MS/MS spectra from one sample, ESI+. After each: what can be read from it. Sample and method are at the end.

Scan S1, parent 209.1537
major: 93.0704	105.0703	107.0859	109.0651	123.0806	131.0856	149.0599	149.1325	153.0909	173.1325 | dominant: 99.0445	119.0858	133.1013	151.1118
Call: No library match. No confident formula. Precursor loses 2 H2O to 173.1325, C4H8 to 153.0909, C2H4O2 to 149.1325. Fragments with one fitting formula: 151.1118 C10H15O+, 149.1325 C11H17+, 133.1013 C10H13+, 119.0858 C9H11+, 109.0651 C7H9O+, 107.0859 C8H11+, 105.0703 C8H9+, 99.0445 C5H7O2+, 93.0704 C7H9+. Eluted at 128 s.

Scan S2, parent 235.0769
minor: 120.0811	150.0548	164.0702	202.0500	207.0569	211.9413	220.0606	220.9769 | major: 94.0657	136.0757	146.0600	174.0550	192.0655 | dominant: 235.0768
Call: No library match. No confident formula. Fragments with one fitting formula: 94.0657 C6H8N+. Eluted at 34 s.

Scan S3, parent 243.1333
major: 84.0450 [C4H6NO+]	99.0445 [C5H7O2+]	107.0859 [C8H11+]	109.0651 [C7H9O+]	123.0807	125.0963	167.1066 [C10H15O2+]	197.1288 [C10H17N2O2+] | dominant: 86.0970 [C5H12N+]	95.0496 [C6H7O+]	132.1020 [C6H14NO2+]	149.0961 [C10H13O+]	153.0910 [C9H13O2+]	207.1380
Call: Best ion formula, uncertain: C11H19N2O4+. This scan alone may not settle the call. Eluted at 124 s.

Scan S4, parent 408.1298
minor: 81.0341 [C5H5O+]	85.0291 [C4H5O2+]	109.0287 [C6H5O2+]	127.0394 [C6H7O3+]	211.1329	260.1507	276.1390	349.1857	391.1861 | major: 106.0291 [C6H4NO+]	250.0709 [C12H12NO5+]	268.0813 [C12H14NO6+] | dominant: 124.0395 [C6H6NO2+]	278.1610
Call: Likely formula C19H21NO9 ([M+H]+, ion C19H22NO9+). Eluted at 126 s.
Ranked candidates for C19H21NO9 [M+H]+: COc1cc(O)ccc1OC1OC(COC(=O)c2cccnc2)C(O)C(O)C1O (in silico), p=0.07; COc1cc(OC2OC(COC(=O)c3cccnc3)C(O)C(O)C2O)ccc1O (in silico), p=0.03; other, p=0.90

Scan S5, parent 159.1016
minor: 81.0705 [C6H9+]	90.9482	95.0860 [C7H11+]	98.0685	113.0600 [C6H9O2+]	123.0806	128.9509	131.9743	135.9455	142.0945	146.9612 | major: 113.9639	141.0910 [C8H13O2+] | dominant: 97.0653 [C6H9O+]
Call: Likely formula C8H14O3 ([M+H]+, ion C8H15O3+). This scan alone may not settle the call. Eluted at 47 s.

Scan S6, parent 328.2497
minor: 107.0859 [C8H11+]	127.1119 [C8H15O+]	135.1169 [C10H15+] | major: 81.0705 [C6H9+]	95.0860 [C7H11+]	109.1016 [C8H13+]	121.1014 [C9H13+]	217.1950 [C16H25+]	235.2056 [C16H27O+]	282.1809	295.1902	310.2376 [C18H32NO3+] | dominant: 76.0400 [C2H6NO2+]	209.1172
Call: Likely the lipid FA 16:1;O amide of glycine (C18H33NO4, [M+H]+). Eluted at 209 s.

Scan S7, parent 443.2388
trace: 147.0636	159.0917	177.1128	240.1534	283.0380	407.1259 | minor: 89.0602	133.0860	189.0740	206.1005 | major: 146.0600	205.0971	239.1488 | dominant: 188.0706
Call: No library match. No confident formula. Fragments with one fitting formula: 133.0860 C6H13O3+, 89.0602 C4H9O2+. Eluted at 61 s.

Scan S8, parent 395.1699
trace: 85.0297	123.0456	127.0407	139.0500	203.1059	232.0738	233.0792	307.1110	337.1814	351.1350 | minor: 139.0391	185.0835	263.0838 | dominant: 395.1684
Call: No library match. No confident formula. Fragments with one fitting formula: 139.0500 C6H7N2O2+, 139.0391 C7H7O3+. Eluted at 103 s.

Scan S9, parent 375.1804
minor: 109.1016 [C8H13+]	133.0648 [C9H9O+]	135.1169 [C10H15+]	136.1203	151.0754 [C9H11O2+]	161.0597 [C10H9O2+]	167.0703 [C9H11O3+]	178.0944	194.0893	194.1622	195.1018 [C11H15O3+]	221.1172 [C13H17O3+] | dominant: 177.0910 [C11H13O2+]	193.0860 [C11H13O3+]
Call: Likely formula C21H26O6 ([M+H]+, ion C21H27O6+). Eluted at 163 s.
Ranked candidates for C21H26O6 [M+H]+: Hexahydrocurcumin, COc1cc(CCC(=O)CC(O)CCc2ccc(O)c(OC)c2)ccc1O, p=0.05; CC=Cc1cc(OC)c(O)c(C(CO)Cc2cc(OC)c(O)c(OC)c2)c1, p=0.04; COc1cc(C2Oc3c(OC)cc(CCCO)cc3C2C)cc(OC)c1O (in silico), p=0.04; other, p=0.87

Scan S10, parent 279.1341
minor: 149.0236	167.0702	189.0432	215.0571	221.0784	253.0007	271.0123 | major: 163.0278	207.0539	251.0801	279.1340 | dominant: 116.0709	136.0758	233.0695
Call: Likely tyrosyl-proline, NC(Cc1ccc(O)cc1)C(=O)N1CCCC1C(=O)O or a close isomer (C14H18N2O4, [M+H]+). Eluted at 45 s.

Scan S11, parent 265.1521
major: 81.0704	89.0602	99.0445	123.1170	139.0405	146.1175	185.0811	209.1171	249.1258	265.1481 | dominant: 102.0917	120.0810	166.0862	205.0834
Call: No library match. No confident formula. Fragments with one fitting formula: 146.1175 C7H16NO2+, 123.1170 C9H15+, 102.0917 C5H12NO+, 99.0445 C5H7O2+, 89.0602 C4H9O2+, 81.0704 C6H9+. Commonly read as 89.0602 (polyethylene glycol unit), though other structures fit. Eluted at 107 s.

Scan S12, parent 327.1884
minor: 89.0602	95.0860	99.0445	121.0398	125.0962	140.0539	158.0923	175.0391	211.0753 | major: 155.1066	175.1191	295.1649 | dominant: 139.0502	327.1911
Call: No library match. No confident formula. Fragments with one fitting formula: 155.1066 C9H15O2+, 99.0445 C5H7O2+, 95.0860 C7H11+, 89.0602 C4H9O2+. Eluted at 149 s.

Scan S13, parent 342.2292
major: 76.0400 [C2H6NO2+]	81.0705 [C6H9+]	95.0860 [C7H11+]	107.0859 [C8H11+]	113.0964 [C7H13O+]	123.0806	125.0962	141.0911 [C8H13O2+]	163.1117 [C11H15O+]	268.1987	324.2172 [C18H30NO4+] | dominant: 181.0495 [C9H9O4+]	249.1848 [C16H25O2+]	267.1954 [C16H27O3+]
Call: Best ion formula, uncertain: C18H32NO5+. Eluted at 184 s.

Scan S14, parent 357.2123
trace: 107.0706 | minor: 90.0635	134.0893	151.0965 [C6H15O4+]	175.0966 [C8H15O4+]	177.1120 [C8H17O4+]	195.1225 [C8H19O5+]	207.1226 [C9H19O5+]	357.2123 [C15H33O9+ (precursor)] | major: 87.0446 [C4H7O2+]	101.0601 [C5H9O2+]	145.0859 [C7H13O3+] | dominant: 89.0602 [C4H9O2+]	133.0860 [C6H13O3+]
Call: Likely formula C15H32O9 ([M+H]+, ion C15H33O9+). This scan alone may not settle the call. Eluted at 104 s.
Ranked candidates for C15H32O9 [M+H]+: 1,3-bis[2-[2-(2-hydroxyethoxy)ethoxy]ethoxy]propan-2-ol, OCCOCCOCCOCC(O)COCCOCCOCCO, p=0.08; OCCOCCOCCOCCOCC(O)COCCOCCO (in silico), p=0.06; other, p=0.86

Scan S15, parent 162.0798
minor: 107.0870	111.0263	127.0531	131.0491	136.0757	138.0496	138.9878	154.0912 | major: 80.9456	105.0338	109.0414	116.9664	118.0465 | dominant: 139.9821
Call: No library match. No confident formula. Eluted at 59 s.

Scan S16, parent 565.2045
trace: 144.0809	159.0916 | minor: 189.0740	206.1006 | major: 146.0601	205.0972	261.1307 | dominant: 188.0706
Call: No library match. No confident formula. Eluted at 62 s.

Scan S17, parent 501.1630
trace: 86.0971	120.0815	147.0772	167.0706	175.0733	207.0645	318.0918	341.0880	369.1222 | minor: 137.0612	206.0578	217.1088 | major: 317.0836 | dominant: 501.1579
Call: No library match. No confident formula. Precursor loses C5H8O4 to 369.1222. Fragments with one fitting formula: 147.0772 C5H11N2O3+, 120.0815 C8H10N+, 86.0971 C5H12N+. Eluted at 40 s.

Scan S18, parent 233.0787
trace: 81.0705 [C6H9+]	93.0705 [C7H9+]	95.0859 [C7H11+]	105.0704 [C8H9+]	107.0858 [C8H11+]	109.0651 [C7H9O+]	119.0857 [C9H11+]	133.1011	145.1011	147.1170	157.1010	173.0956	175.1121 | dominant: 233.0784 [C11H14NaO4+ (precursor)]
Call: Best ion formula, uncertain: C11H14NaO4+. Eluted at 175 s.

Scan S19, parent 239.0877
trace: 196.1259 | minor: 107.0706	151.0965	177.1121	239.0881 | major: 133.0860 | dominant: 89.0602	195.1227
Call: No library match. No confident formula. Fragments with one fitting formula: 133.0860 C6H13O3+, 107.0706 C4H11O3+, 89.0602 C4H9O2+. Commonly read as 133.0860 (polyethylene glycol unit), 89.0602 (polyethylene glycol unit), though other structures fit. Eluted at 45 s.

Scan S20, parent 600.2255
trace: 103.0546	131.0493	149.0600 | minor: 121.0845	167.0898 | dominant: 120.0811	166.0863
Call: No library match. Ranked ion formulas (unconfirmed): C22H38N3O16+ (score 0.22, explains 100%). Fragments with one fitting formula: 120.0811 C8H10N+. Commonly read as 120.0811 (phenylalanine immonium), though other structures fit. Eluted at 35 s.

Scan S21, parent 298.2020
major: 81.0705 [C6H9+]	93.0703 [C7H9+]	145.1012 [C11H13+]	183.1015 [C10H15O3+]	205.1587 [C14H21O+]	240.1593 [C13H22NO3+] | dominant: 76.0399 [C2H6NO2+]	95.0860 [C7H11+]	99.0445 [C5H7O2+]	107.0858 [C8H11+]	121.1014 [C9H13+]	139.0502	147.1168 [C11H15+]	187.1481 [C14H19+]
Call: Tentatively the lipid FA 14:2;O amide of glycine (C16H27NO4, [M+H]+). Eluted at 163 s.

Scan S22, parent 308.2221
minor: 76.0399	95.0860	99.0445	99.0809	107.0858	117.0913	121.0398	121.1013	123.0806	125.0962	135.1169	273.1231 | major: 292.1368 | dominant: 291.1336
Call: Best ion formula, uncertain: C18H30NO3+. Some main peaks are unassigned, so the spectrum may be mixed. Eluted at 174 s.

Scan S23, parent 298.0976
minor: 83.0504	89.0610	114.0916 [C6H12NO+]	121.0411	133.0876	139.0501 [C6H7N2O2+]	178.0917	237.1215	239.1254	279.1343	281.1423	298.1012 | major: 177.0886 | dominant: 136.0618 [C5H6N5+]
Call: [M+H]+ of C11H15N5O3S; a weak lead is 5'-methylthioadenosine, CSCC1OC(n2cnc3c(N)ncnc32)C(O)C1O or something close to it. Eluted at 70 s.
Ranked candidates for C11H15N5O3S [M+H]+: 5'-methylthioadenosine, CSCC1OC(n2cnc3c(N)ncnc32)C(O)C1O, p=0.26; other, p=0.74

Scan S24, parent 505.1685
trace: 144.0824	165.0566	203.0261	217.1001	291.0905	326.1144 | minor: 123.0443 [C7H7O2+]	139.0390 [C7H7O3+]	181.0522	204.0560	325.1048 [C17H18NaO5+] | major: 137.0599 [C8H9O2+] | dominant: 203.0526 [C6H12NaO6+]	505.1677 [C23H30NaO11+ (precursor)]
Call: [M+Na]+ of C23H30O11; a weak lead is Hovetrichoside A, COc1cc(C(CO)C(OC2OC(CO)C(O)C(O)C2O)c2ccc(O)c(OC)c2)ccc1O or something close to it. Class: Stilbenes. Eluted at 101 s.
Ranked candidates for C23H30O11 [M+Na]+: Hovetrichoside A, COc1cc(C(CO)C(OC2OC(CO)C(O)C(O)C2O)c2ccc(O)c(OC)c2)ccc1O, p=0.62; other, p=0.38

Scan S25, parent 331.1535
major: 76.0399	85.0653 [C5H9O+]	111.0807 [C7H11O+]	149.0598 [C9H9O2+]	163.0753 [C10H11O2+]	189.0909 [C12H13O2+]	203.1430 [C14H19O+]	221.1534	227.1064 [C15H15O2+]	255.1014 [C16H15O3+]	287.1274 [C17H19O4+]	296.1855 | dominant: 137.0597 [C8H9O2+]	151.0753 [C9H11O2+]
Call: Likely formula C19H22O5 ([M+H]+, ion C19H23O5+). This scan alone may not settle the call. Eluted at 149 s.

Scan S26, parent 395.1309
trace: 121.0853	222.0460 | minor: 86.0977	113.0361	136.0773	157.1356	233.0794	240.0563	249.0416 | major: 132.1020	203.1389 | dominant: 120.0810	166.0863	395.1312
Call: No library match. No confident formula. Fragments with one fitting formula: 132.1020 C6H14NO2+, 120.0810 C8H10N+. Commonly read as 120.0810 (phenylalanine immonium), though other structures fit. Eluted at 35 s.

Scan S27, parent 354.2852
minor: 93.0704 [C7H9+]	95.0496 [C6H7O+]	95.0860 [C7H11+]	107.0858 [C8H11+]	111.0808 [C7H11O+]	123.0807	125.0962	165.0911 [C10H13O2+]	310.2305 | major: 99.0444 [C5H7O2+]	109.0652 [C7H9O+]	175.1329 [C9H19O3+] | dominant: 117.0913 [C6H13O2+]	309.2272 [C15H33O6+]
Call: Likely formula C17H36O6 ([M+NH4]+, ion C17H40NO6+). Eluted at 173 s.
Ranked candidates for C17H36O6 [M+NH4]+: CCOCC(C)OCC(C)OCC(C)OCC(C)OCC(C)O, p=0.17; CCOC(C)COC(C)COC(C)COC(C)COC(C)CO, p=0.05; other, p=0.78

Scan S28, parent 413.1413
trace: 125.0974	143.1076 [C8H15O2+]	183.1007	183.1148	203.0242	252.0940	261.1346	282.1474 [C15H22O5+•]	285.0796	395.1176 | minor: 189.0544 [C11H9O3+]	250.0812 [C11H15NaO5+•] | major: 251.0884 [C11H16NaO5+] | dominant: 413.1418 [C17H26NaO10+ (precursor)]
Call: Likely formula C17H26O10 ([M+Na]+, ion C17H26NaO10+). Eluted at 55 s.
Ranked candidates for C17H26O10 [M+Na]+: COc1cc(CC(O)CO)cc(OC)c1OC1OC(CO)C(O)C(O)C1O, p=0.50; other, p=0.50

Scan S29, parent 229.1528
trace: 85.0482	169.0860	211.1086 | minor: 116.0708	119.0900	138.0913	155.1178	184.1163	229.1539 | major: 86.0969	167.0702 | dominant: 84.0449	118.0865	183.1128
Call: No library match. No confident formula. Fragments with one fitting formula: 155.1178 C8H15N2O+, 138.0913 C8H12NO+, 118.0865 C5H12NO2+, 86.0969 C5H12N+. Commonly read as 86.0969 (leucine or isoleucine immonium), though other structures fit. Eluted at 53 s.

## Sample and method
Source: Homo sapiens
Mass spectrometer: Q Exactive
Preparation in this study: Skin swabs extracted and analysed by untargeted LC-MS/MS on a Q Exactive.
Run details: material: skin swab
Dataset: MS Person Group 2
Keywords: Human skin, metabolomics, meta-metabolimcs
Accession: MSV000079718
